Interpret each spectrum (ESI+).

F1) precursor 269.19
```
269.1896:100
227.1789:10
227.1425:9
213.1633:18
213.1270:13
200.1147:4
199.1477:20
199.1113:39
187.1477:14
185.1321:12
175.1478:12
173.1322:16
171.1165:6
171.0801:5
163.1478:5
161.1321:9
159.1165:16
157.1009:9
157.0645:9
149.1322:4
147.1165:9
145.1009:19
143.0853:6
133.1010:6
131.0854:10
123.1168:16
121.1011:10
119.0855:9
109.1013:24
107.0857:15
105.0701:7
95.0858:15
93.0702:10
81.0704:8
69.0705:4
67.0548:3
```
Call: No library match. No confident formula. Low-mass fragments fit 159.1165 C12H15+, 145.1009 C11H13+, 109.1013 C8H13+. Retention 56.1 min.

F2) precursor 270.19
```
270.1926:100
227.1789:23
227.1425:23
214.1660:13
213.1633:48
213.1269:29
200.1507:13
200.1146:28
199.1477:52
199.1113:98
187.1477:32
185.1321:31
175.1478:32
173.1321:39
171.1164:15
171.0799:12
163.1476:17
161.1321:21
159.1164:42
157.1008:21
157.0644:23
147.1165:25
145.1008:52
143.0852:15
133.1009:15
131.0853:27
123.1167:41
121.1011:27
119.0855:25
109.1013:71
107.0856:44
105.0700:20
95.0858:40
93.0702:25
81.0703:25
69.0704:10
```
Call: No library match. No confident formula. Low-mass fragments fit 123.1167 C9H15+, 109.1013 C8H13+, 107.0856 C8H11+. Retention 56.1 min.

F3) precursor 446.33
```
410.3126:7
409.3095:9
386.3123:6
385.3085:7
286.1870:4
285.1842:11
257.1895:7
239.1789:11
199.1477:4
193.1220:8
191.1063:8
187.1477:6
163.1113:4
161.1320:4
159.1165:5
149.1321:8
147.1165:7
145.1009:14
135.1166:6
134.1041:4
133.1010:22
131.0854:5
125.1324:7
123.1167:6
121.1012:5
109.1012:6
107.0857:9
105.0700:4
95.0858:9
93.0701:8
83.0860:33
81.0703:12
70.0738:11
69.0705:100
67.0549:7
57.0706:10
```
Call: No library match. No confident formula. Low-mass fragments fit 145.1009 C11H13+, 133.1010 C10H13+, 95.0858 C7H11+. Retention 56.1 min.

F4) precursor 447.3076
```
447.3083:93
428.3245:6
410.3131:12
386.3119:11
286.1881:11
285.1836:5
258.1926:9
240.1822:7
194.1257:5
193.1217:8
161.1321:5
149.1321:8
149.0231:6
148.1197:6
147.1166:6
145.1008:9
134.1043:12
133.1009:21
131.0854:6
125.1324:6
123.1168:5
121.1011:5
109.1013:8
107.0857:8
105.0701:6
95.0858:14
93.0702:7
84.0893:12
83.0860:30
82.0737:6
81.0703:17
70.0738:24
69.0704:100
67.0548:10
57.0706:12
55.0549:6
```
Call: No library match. No confident formula. Low-mass fragments fit 133.1009 C10H13+, 95.0858 C7H11+, 81.0703 C6H9+. Retention 56.1 min.

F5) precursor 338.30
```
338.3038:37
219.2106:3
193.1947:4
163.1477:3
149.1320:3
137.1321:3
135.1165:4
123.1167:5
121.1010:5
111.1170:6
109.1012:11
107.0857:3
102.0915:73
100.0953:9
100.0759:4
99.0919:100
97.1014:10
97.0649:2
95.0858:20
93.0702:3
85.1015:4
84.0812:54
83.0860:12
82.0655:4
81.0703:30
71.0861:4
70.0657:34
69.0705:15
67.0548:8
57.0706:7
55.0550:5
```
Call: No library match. No confident formula. Low-mass fragments fit 102.0915 C5H12NO+, 99.0919 C5H11N2+, 95.0858 C7H11+. Retention 56.2 min.

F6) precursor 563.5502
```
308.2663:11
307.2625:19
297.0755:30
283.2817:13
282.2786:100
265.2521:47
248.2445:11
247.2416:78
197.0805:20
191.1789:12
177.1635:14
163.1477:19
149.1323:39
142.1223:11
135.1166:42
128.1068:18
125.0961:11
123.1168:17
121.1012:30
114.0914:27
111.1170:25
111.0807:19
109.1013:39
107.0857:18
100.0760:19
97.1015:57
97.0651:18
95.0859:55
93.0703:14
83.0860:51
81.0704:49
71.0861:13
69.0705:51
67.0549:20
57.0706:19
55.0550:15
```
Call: The ion at 282.2786 would be the monomer if this is a proton-bound dimer. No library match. No confident formula. Low-mass fragments fit 135.1166 C10H15+, 97.1015 C7H13+, 95.0859 C7H11+. Retention 56.2 min.

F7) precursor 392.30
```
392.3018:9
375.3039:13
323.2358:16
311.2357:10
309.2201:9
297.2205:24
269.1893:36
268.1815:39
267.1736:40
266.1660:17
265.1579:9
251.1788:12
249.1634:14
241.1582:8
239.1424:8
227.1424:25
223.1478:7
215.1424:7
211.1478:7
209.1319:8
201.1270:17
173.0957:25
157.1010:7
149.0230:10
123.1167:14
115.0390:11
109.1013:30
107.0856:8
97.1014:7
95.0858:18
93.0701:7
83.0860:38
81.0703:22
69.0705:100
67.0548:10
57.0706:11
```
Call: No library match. No confident formula. Low-mass fragments fit 123.1167 C9H15+, 109.1013 C8H13+, 95.0858 C7H11+. Retention 56.3 min.

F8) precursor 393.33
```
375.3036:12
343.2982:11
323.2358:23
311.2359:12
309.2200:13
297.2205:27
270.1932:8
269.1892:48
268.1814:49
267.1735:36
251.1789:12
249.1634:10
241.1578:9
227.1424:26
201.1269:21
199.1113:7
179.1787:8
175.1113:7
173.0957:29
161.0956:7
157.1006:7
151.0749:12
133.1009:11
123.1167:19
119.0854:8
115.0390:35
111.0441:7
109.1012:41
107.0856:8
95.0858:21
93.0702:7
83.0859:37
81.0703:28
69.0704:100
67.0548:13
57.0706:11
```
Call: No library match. No confident formula. Low-mass fragments fit 115.0390 C5H7O3+, 109.1012 C8H13+, 95.0858 C7H11+. Retention 56.3 min.

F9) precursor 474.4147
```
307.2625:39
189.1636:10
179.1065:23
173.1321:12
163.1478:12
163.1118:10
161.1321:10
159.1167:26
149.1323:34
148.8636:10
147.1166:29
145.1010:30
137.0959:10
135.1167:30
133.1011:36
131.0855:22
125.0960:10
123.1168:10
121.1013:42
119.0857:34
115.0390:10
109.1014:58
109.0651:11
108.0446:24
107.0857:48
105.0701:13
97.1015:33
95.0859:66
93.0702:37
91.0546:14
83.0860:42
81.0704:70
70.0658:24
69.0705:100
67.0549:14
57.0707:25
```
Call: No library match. No confident formula. Low-mass fragments fit 109.1014 C8H13+, 107.0857 C8H11+, 95.0859 C7H11+. Retention 56.4 min.

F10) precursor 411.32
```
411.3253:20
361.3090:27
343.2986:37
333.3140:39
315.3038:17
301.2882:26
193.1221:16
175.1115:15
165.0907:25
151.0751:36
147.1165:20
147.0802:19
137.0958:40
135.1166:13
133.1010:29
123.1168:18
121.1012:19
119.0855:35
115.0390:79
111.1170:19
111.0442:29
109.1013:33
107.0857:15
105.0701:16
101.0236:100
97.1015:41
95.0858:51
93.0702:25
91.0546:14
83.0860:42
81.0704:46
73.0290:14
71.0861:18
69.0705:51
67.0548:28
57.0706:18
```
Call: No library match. No confident formula. Low-mass fragments fit 115.0390 C5H7O3+, 101.0236 C4H5O3+, 95.0858 C7H11+. Retention 56.4 min.

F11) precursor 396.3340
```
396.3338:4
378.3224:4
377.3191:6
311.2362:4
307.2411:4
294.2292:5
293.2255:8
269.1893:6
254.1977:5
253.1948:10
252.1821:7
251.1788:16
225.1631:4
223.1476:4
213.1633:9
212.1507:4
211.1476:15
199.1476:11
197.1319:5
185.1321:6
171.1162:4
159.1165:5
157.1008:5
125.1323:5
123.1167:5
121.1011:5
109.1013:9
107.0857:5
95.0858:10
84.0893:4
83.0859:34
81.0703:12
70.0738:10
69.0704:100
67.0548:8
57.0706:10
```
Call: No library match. No confident formula. Low-mass fragments fit 123.1167 C9H15+, 109.1013 C8H13+, 95.0858 C7H11+. Retention 56.5 min.

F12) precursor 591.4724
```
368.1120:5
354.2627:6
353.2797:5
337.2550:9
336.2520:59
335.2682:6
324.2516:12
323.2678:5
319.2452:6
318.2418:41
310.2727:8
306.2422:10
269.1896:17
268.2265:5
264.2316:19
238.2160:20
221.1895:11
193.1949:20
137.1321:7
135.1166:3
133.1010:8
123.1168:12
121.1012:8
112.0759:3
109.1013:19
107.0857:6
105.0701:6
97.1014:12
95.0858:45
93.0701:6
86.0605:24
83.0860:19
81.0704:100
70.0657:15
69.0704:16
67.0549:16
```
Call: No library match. No confident formula. Low-mass fragments fit 123.1168 C9H15+, 109.1013 C8H13+, 95.0858 C7H11+. Retention 56.6 min.

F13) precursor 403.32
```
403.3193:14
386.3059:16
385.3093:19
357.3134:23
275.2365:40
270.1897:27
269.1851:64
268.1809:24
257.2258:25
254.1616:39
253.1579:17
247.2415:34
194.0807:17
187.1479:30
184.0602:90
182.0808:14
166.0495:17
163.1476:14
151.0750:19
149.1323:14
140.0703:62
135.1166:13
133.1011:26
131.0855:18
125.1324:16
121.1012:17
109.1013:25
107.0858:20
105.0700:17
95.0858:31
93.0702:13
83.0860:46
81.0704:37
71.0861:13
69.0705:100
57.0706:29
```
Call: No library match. No confident formula. Low-mass fragments fit 140.0703 C7H10NO2+, 133.1011 C10H13+, 95.0858 C7H11+. Retention 56.6 min.

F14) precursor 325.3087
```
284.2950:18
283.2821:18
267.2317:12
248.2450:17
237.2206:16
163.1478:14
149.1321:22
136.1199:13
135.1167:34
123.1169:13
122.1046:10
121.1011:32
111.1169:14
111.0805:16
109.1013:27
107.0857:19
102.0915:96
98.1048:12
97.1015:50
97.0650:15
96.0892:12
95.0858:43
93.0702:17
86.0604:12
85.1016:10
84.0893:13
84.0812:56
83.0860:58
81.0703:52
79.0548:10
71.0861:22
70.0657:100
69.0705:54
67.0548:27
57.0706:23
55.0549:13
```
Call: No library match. No confident formula. Low-mass fragments fit 102.0915 C5H12NO+, 97.1015 C7H13+, 95.0858 C7H11+. Retention 56.6 min.

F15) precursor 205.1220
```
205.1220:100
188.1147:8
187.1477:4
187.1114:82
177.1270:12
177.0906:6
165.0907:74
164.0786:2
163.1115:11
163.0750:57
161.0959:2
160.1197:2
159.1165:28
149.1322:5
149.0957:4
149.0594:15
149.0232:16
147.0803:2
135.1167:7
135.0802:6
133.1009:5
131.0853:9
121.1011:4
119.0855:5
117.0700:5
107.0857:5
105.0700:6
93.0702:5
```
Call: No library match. No confident formula. Low-mass fragments fit 163.1115 C11H15O+, 159.1165 C12H15+, 131.0853 C10H11+. Retention 56.8 min.

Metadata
Organism: Aspergillus wentii
Mass spectrometer: Q Exactive
Study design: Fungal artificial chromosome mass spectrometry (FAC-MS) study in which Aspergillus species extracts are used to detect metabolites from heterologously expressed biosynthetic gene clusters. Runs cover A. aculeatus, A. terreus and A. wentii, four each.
Project: FAC-MS A terreus
